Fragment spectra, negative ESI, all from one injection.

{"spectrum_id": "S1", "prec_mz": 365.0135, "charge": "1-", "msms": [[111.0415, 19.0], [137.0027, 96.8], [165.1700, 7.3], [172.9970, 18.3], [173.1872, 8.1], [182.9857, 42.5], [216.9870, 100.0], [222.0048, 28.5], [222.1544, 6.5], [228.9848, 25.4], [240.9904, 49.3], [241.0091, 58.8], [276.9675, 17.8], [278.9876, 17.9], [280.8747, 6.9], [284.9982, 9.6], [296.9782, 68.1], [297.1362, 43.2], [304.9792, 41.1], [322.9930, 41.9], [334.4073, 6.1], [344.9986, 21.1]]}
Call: Ranked ion formulas (unconfirmed): C13H15Cl2N2O4S-, score 0.14. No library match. Elutes at 1303 s. Energy setting: 20.

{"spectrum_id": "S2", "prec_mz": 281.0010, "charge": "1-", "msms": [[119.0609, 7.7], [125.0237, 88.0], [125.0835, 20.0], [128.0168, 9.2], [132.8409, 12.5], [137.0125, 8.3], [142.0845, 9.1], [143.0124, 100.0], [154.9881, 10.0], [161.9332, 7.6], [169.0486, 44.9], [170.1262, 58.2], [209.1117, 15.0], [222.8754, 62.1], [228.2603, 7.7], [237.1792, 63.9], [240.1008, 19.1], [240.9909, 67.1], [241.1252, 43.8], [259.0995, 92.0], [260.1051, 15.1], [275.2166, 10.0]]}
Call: No confident formula. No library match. Elutes at 1339 s. Energy setting: 20.

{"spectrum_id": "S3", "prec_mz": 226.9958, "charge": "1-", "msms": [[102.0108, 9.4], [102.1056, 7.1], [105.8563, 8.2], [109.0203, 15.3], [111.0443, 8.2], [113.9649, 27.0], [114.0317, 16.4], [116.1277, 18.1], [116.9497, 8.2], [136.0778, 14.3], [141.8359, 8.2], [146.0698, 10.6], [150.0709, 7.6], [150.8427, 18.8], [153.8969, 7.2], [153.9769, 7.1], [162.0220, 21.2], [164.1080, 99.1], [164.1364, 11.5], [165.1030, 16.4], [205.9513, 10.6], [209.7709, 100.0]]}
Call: No confident formula. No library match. Elutes at 1716 s. Energy setting: 40.

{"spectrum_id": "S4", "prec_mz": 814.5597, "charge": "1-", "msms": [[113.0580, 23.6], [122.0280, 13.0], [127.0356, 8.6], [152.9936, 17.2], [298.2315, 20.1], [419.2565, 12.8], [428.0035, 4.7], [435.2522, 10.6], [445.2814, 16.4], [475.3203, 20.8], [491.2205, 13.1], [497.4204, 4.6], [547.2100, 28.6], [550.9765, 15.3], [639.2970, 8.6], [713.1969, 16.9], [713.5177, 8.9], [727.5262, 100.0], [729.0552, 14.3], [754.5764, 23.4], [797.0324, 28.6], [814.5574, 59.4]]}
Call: A weak lead: PS 38:2, C44H82NO10P, [M-H]-. Elutes at 1386 s. Energy setting: 20.

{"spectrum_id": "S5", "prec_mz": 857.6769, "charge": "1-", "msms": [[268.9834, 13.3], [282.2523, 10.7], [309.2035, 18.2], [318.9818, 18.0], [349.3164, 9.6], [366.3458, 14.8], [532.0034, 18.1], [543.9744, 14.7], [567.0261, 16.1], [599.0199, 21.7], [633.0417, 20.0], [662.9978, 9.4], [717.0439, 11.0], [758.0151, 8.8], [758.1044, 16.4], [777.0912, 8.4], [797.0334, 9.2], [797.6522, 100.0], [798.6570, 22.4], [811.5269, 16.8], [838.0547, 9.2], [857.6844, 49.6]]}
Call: A weak lead: SM 41:2;O2, C46H91N2O6P, [M+CH3COO]-. The spectrum may be mixed. Elutes at 1005 s. Energy setting: 20.

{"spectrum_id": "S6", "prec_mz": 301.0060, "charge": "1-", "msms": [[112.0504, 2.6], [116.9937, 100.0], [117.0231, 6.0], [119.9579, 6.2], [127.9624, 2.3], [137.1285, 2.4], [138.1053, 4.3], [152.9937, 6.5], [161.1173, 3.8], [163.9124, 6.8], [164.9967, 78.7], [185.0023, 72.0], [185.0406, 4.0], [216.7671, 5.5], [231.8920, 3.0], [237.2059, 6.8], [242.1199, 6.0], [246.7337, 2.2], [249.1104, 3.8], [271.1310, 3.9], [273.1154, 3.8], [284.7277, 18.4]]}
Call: Ranked ion formulas (unconfirmed): C11H10ClN2O4S-, score 0.16. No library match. Elutes at 1202 s. Energy setting: 40.

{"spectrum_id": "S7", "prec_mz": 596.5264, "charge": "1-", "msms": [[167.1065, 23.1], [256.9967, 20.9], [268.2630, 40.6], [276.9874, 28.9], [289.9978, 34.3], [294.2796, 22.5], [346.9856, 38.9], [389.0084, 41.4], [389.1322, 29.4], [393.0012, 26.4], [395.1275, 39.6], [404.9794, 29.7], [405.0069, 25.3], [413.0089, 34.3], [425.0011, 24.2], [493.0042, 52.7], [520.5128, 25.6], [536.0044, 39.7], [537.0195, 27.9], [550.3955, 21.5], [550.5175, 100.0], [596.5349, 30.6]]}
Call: Best ion formula, uncertain: C36H70NO5-. Much of the strong signal is not assigned to this ion. Elutes at 935 s. Energy setting: 20.

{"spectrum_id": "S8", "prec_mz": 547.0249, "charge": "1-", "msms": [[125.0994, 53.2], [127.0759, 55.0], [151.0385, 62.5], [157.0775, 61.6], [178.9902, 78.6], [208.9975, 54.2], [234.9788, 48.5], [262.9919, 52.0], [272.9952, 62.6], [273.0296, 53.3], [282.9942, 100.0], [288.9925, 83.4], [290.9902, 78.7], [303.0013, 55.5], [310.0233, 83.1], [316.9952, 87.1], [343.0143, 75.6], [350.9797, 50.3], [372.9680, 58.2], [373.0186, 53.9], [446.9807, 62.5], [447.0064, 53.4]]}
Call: No confident formula. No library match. Elutes at 1166 s. Energy setting: 40.

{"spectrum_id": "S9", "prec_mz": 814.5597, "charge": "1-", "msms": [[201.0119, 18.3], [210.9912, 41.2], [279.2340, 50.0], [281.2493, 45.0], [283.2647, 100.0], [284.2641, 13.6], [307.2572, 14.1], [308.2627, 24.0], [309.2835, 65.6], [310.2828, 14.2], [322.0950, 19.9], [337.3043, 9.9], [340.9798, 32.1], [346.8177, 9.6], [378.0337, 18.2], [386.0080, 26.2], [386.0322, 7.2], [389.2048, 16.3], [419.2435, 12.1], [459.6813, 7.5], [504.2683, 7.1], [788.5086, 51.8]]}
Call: Best ion formula, uncertain: C44H81NO10P-. Elutes at 1386 s. Energy setting: 40.

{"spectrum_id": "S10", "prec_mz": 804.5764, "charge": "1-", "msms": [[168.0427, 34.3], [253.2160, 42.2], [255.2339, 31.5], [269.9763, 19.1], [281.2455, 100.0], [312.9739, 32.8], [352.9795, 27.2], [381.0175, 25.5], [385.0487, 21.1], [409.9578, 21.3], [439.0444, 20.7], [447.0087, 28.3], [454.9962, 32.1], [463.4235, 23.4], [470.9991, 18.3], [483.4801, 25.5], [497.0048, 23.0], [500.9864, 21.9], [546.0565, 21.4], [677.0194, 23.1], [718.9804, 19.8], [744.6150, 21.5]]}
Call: The ion is C43H83NO10P-. Elutes at 959 s. Energy setting: 40.

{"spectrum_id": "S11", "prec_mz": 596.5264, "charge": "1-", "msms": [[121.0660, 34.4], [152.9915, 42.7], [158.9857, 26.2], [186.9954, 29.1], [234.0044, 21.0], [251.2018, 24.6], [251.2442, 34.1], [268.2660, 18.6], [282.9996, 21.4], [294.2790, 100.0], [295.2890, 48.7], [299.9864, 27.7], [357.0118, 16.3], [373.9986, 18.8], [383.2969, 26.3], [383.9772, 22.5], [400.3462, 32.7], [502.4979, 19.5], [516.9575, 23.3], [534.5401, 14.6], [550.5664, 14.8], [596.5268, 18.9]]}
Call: Best ion formula, uncertain: C36H70NO5-. Much of the strong signal is not assigned to this ion. Elutes at 935 s. Energy setting: 40.

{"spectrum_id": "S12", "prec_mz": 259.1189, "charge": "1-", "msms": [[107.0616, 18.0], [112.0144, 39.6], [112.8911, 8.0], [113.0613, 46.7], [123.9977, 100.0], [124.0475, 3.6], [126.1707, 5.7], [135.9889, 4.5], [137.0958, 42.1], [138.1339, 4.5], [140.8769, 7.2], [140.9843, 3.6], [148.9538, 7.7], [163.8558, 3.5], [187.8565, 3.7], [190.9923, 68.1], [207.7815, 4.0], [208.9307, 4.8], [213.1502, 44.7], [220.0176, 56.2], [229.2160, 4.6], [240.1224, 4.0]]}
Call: Best ion formula, uncertain: C12H19O6-. Much of the strong signal is not assigned to this ion. The spectrum may be mixed. Elutes at 1371 s. Energy setting: 20.

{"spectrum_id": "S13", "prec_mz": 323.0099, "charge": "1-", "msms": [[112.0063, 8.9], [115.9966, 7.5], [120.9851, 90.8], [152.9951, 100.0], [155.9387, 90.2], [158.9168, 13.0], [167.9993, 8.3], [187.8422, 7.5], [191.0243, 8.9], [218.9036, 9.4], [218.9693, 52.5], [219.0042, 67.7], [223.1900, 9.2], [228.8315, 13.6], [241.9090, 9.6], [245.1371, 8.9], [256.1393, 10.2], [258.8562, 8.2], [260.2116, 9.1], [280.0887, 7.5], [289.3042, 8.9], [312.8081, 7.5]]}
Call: Ranked ion formulas (unconfirmed): C12H13Cl2O6-, score 0.36. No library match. Elutes at 1111 s. Energy setting: 20.

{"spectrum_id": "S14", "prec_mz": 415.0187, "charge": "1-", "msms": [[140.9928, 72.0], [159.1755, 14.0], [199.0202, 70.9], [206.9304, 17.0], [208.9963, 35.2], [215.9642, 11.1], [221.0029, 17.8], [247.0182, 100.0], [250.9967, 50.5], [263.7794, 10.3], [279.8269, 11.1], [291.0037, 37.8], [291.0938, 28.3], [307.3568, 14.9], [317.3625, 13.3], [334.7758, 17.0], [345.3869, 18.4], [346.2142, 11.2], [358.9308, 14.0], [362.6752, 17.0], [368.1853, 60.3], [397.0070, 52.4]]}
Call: Best ion formula, uncertain: C20H16BrO5-. Elutes at 1756 s. Energy setting: 20.

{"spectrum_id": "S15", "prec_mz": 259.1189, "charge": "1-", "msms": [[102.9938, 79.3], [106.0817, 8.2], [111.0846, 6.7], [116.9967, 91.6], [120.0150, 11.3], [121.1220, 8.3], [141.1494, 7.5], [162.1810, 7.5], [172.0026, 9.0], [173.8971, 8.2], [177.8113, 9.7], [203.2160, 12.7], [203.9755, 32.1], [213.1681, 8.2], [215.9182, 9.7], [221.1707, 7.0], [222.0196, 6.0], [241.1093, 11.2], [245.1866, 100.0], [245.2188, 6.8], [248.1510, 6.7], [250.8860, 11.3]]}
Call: Best ion formula, uncertain: C12H19O6-. Much of the strong signal is not assigned to this ion. The spectrum may be mixed. Elutes at 1385 s. Energy setting: 40.

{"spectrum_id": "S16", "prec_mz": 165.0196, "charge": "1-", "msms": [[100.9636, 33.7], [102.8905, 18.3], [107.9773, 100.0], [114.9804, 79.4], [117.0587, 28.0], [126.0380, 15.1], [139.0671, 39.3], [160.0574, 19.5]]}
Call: Best ion formula, uncertain: C8H5O4-. Much of the strong signal is not assigned to this ion. Elutes at 935 s. Energy setting: 40.

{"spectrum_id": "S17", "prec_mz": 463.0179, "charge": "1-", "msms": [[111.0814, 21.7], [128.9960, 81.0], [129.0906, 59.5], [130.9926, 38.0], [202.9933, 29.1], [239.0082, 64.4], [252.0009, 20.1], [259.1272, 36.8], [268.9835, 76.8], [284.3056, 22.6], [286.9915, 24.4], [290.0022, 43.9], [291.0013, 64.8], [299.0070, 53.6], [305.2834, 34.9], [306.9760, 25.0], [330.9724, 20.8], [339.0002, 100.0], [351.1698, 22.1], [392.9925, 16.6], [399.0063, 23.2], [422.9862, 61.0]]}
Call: No confident formula. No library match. Elutes at 1120 s. Energy setting: 20.

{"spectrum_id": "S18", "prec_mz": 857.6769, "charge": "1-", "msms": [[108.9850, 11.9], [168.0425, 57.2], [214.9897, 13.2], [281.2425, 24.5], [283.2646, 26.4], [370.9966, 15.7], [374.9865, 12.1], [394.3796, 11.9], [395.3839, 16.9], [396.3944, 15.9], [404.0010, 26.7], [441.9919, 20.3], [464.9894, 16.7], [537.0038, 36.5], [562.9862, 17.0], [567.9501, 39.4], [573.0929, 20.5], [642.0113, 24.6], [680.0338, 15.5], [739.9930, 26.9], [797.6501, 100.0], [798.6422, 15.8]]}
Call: Best ion formula, uncertain: C48H94N2O8P-. This scan alone may not settle the call. The spectrum may be mixed. Elutes at 1005 s. Energy setting: 40.

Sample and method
Mass spectrometer: Agilent 6560 Ion Mobility
Method: negative mode, DDA, reversed phase lipidomics
Run type: pooled QC
Sample: material: Kidney; chromatography: Reversed phase; Thermo Hypersil GOLD aQ (100 x 2.1mm,1.9um)
Data set: Hypertonic stress promotes intracellular lipid accumulation via glutamine anaplerosis
Repository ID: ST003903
